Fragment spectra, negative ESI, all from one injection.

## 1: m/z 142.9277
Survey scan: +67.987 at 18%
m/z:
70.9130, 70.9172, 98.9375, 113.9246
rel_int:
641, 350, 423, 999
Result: Likely inorganic or metal-containing ion. Confidence 0.80. It comes off at 15.6 min. Energy setting: 21.5.

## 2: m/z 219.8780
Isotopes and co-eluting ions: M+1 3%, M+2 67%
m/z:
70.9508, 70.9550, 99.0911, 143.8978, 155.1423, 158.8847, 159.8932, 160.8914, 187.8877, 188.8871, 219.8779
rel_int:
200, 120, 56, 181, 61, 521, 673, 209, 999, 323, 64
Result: Likely inorganic or metal-containing ion. Confidence 0.80. It comes off at 15.6 min. Energy setting: 21.5.

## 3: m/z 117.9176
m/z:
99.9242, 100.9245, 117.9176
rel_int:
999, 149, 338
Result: Likely inorganic or metal-containing ion. This scan alone may not settle the call. Confidence 0.78. The spectrum may be mixed. It comes off at 15.6 min. Energy setting: 21.5.

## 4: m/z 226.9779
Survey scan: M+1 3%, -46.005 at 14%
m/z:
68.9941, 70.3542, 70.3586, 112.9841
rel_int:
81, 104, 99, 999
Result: Likely inorganic or metal-containing ion. This scan alone may not settle the call. Confidence 0.78. It comes off at 15.6 min. Energy setting: 21.5.

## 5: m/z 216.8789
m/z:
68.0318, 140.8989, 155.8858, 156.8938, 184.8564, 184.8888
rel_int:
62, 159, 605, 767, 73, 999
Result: Likely inorganic or metal-containing ion. Confidence 0.80. It comes off at 15.6 min. Energy setting: 21.5.

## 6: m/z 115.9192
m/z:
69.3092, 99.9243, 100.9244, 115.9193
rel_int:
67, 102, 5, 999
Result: Likely inorganic or metal-containing ion. This scan alone may not settle the call. Confidence 0.78. It comes off at 15.6 min. Energy setting: 21.5.

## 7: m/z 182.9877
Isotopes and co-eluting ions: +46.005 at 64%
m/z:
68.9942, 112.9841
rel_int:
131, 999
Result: Likely inorganic or metal-containing ion. This scan alone may not settle the call. Confidence 0.78. It comes off at 15.8 min. Energy setting: 21.5.

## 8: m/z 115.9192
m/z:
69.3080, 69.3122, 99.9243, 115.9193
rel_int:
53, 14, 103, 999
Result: Likely inorganic or metal-containing ion. This scan alone may not settle the call. Confidence 0.78. It comes off at 15.8 min. Energy setting: 21.5.

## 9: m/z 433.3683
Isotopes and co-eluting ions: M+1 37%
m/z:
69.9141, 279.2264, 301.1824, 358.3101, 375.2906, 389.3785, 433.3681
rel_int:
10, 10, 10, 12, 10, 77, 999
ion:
-, -, -, -, C24H39O3- (C4H10 lost), C27H49O- (CO2 lost), precursor
Result: Ion formula probably C28H49O3-. Confidence 0.85. It comes off at 15.8 min. Energy setting: 21.5.

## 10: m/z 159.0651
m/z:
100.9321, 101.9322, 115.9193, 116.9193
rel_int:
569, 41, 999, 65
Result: Likely inorganic or metal-containing ion. Confidence 0.80. The spectrum may be mixed. It comes off at 15.8 min. Energy setting: 21.5.

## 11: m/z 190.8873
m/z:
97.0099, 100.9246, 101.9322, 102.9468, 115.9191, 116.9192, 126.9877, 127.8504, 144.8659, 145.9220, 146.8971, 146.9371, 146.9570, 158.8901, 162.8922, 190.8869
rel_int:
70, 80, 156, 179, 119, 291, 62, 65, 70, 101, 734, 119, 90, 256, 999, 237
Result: Likely inorganic or metal-containing ion. Confidence 0.80. The spectrum may be mixed. It comes off at 15.8 min. Energy setting: 21.5.

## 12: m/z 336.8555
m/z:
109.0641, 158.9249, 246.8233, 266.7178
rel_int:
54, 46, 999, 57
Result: Likely inorganic or metal-containing ion. Confidence 0.65. It comes off at 15.8 min. Energy setting: 21.5.

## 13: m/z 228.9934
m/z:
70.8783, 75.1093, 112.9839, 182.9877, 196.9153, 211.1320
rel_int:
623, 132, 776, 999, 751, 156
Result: Ion formula probably C4H3F6O4-. This ion alone may not settle the call. The spectrum may be mixed. It comes off at 15.8 min. Energy setting: 21.5.

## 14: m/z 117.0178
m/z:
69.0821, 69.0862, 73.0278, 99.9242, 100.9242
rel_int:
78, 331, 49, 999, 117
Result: Likely inorganic or metal-containing ion. This scan alone may not settle the call. Confidence 0.78. The spectrum may be mixed. It comes off at 15.8 min. Energy setting: 21.5.

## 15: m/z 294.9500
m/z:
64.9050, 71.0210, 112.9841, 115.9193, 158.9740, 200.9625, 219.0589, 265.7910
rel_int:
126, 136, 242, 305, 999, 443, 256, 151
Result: Likely inorganic or metal-containing ion. Confidence 0.80. It comes off at 15.8 min. Energy setting: 21.5.

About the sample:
Sample origin: Solanum lycopersicum
Mass spectrometer: Thermo Q Exactive Plus Orbitrap
Study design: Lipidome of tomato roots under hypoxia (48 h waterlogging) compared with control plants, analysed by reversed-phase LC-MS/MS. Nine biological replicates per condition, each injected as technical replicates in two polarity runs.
Strain: Moneymaker
Method: C30 reversed phase, negative mode
Extract: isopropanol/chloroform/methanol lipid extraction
Material: roots
Treatment: hypoxia (48 h waterlogging)
Title: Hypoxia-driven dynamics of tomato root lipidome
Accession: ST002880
